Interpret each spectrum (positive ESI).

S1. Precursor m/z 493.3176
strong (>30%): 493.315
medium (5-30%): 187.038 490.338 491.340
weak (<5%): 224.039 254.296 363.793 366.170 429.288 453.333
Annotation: Ion formula probably C26H46NaO7+. Another ion of the same compound would help confirm this. It comes off at 10.1 min.

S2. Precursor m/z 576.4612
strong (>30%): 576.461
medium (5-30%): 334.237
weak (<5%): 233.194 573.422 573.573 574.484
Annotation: Likely NAGly 15:0/16:0, CCCCCCCCCCCCCCC(=O)OC(CCCCCCCC)CCCCCCC(=O)NCC(=O)O or a close isomer (C33H63NO5, [M+Na]+). Likely class: Carboxylic acids and derivatives. This scan alone may not settle the call. It comes off at 10.2 min.
Structure candidates for C33H63NO5 [M+Na]+, most likely first: Topostin B-553, CCCCCCCCCCCCCC(CC(=O)NCC(=O)O)OC(=O)CCCCCCCCCCCC(C)C (0.26); NAGly 15:0/16:0, CCCCCCCCCCCCCCC(=O)OC(CCCCCCCC)CCCCCCC(=O)NCC(=O)O (0.24); CC(C)CCCCCCCCCCCC(=O)OC(CCCCCCCCCCC(C)C)CC(=O)NCC(=O)O (0.07); CC(C)CCCCCCCCCCCC(CC(=O)NCC(=O)O)OC(=O)CCCCCCCCCCC(C)C (0.05); none of these (0.38)
Peak assignments: m/z 233.194 C16H25O+; m/z 334.237 C18H33NNaO3+; m/z 576.461 precursor

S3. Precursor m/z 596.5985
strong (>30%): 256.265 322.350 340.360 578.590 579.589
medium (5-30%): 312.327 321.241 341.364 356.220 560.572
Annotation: A weak lead: Cer 38:0;O2, C38H77NO3, [M+H]+. It comes off at 10.2 min.
Peak assignments: m/z 256.265 C16H34NO+; m/z 312.327 C20H42NO+; m/z 322.350 C22H44N+; m/z 340.360 C22H46NO+; m/z 578.590 C38H76NO2+ (H2O lost)

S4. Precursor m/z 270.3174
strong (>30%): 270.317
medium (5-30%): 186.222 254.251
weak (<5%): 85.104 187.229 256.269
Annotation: The ion is C18H40N+. This scan alone may not settle the call. It comes off at 10.2 min.

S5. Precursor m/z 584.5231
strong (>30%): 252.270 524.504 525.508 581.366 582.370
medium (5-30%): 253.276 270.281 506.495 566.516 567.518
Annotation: C35H70NO5+; most likely C35H69NO5 as [M+H]+. No structure assigned. It comes off at 10.2 min.

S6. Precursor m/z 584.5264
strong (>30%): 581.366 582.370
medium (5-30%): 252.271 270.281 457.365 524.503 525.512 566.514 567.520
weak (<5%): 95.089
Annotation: Ion formula probably C35H70NO5+. Much of the strong signal is not assigned to this ion. It comes off at 10.3 min.

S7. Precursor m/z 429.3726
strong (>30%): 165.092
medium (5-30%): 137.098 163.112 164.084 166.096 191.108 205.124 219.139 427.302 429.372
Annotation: C29H49O2+; most likely C29H48O2 as [M+H]+. No structure assigned. Likely class: Prenol lipids. It comes off at 10.3 min.
Structure candidates for C29H48O2 [M+H]+, most likely first: C=C(C)CCCC(C)CCCC(C)CCCC1(C)CCc2c(C)c(O)c(C)c(C)c2O1 (0.30); C=C(C)C(CCC(C)CCCC(C)C)CCC1(C)CCc2c(C)c(O)c(C)c(C)c2O1 (0.03); none of these (0.67)
Peak assignments: m/z 137.098 C9H13O+; m/z 163.112 C11H15O+; m/z 165.092 C10H13O2+; m/z 191.108 C12H15O2+; m/z 205.124 C13H17O2+; m/z 219.139 C14H19O2+; m/z 429.372 precursor

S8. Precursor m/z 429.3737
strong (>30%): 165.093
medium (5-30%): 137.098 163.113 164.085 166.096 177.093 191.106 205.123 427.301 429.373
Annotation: C29H49O2+; most likely C29H48O2 as [M+H]+. No structure assigned. It comes off at 10.3 min.
Structure candidates for C29H48O2 [M+H]+, most likely first: C=C(C)CCCC(C)CCCC(C)CCCC1(C)CCc2c(C)c(O)c(C)c(C)c2O1 (0.30); C=C(C)C(CCC(C)CCCC(C)C)CCC1(C)CCc2c(C)c(O)c(C)c(C)c2O1 (0.03); none of these (0.67)
Peak assignments: m/z 137.098 C9H13O+; m/z 163.113 C11H15O+; m/z 165.093 C10H13O2+; m/z 177.093 C11H13O2+; m/z 205.123 C13H17O2+; m/z 429.373 precursor

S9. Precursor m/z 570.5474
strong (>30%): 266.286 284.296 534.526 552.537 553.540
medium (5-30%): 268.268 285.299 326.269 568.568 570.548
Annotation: A weak lead: Cer 35:0;O3, C35H71NO4, [M+H]+. It comes off at 10.4 min.
Peak assignments: m/z 266.286 C18H36N+; m/z 268.268 C17H34NO+; m/z 284.296 C18H38NO+; m/z 534.526 C35H68NO2+ (2 H2O lost); m/z 552.537 C35H70NO3+ (H2O lost); m/z 570.548 precursor

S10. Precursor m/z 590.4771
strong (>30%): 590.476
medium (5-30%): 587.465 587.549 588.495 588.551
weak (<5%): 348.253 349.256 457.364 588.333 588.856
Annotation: Ion formula probably C34H65NNaO5+. This scan alone may not settle the call. It comes off at 10.4 min.

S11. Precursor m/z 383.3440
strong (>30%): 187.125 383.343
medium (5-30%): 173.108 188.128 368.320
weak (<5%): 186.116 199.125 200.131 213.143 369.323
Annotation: Ion formula probably C26H43N2+. It comes off at 10.4 min.
Peak assignments: m/z 173.108 C11H13N2+; m/z 187.125 C12H15N2+ (C14H28 lost); m/z 199.125 C13H15N2+ (C13H28 lost); m/z 383.343 precursor

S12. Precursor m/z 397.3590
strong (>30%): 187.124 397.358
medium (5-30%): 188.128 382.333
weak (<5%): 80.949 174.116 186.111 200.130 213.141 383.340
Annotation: Tentative formulas, best first: C27H45N2+, score 0.45. It comes off at 10.6 min.

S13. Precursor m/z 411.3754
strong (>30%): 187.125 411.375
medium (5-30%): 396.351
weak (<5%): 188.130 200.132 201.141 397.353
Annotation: Ion formula probably C28H47N2+. It comes off at 11.1 min.
Peak assignments: m/z 187.125 C12H15N2+; m/z 201.141 C13H17N2+; m/z 411.375 precursor

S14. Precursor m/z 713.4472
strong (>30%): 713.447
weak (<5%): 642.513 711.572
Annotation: Ion formula probably C37H62N4NaO8+. This scan alone may not settle the call. It comes off at 11.1 min.

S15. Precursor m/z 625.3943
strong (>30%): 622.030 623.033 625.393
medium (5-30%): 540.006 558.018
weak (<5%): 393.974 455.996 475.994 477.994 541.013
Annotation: Ion formula probably C32H58NaO10+. Another ion of the same compound would help confirm this. Much of the strong signal is not assigned to this ion. It comes off at 11.3 min.

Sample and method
Source: Homo sapiens
Acquired on: maXis
Preparation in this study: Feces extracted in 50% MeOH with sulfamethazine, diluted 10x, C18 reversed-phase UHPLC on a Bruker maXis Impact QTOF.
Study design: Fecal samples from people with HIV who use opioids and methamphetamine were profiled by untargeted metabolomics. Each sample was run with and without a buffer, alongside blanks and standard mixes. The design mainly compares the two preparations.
Run details: treatment: no buffer; material: feces; method: C18 RP-UHPLC, Bruker maXis Impact; clinical group: HIV infection with opioid and methamphetamine addiction; extract: 50% methanol
Data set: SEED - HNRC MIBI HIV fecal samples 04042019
